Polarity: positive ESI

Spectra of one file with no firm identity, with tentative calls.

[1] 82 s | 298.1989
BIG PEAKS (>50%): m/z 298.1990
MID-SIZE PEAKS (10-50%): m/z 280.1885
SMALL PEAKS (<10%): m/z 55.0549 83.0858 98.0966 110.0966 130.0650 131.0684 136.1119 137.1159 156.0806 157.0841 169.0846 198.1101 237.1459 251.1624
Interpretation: The ion is C19H25N2O+. The selected precursor is its M+1 isotope peak.

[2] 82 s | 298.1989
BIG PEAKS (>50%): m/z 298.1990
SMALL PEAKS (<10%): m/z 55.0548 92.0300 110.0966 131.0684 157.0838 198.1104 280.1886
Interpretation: Ion formula probably C19H25N2O+. The selected precursor is its M+1 isotope peak.

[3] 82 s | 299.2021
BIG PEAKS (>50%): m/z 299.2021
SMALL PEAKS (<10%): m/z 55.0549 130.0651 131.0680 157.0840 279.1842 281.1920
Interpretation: Losses from the precursor: H2O to 281.1920.
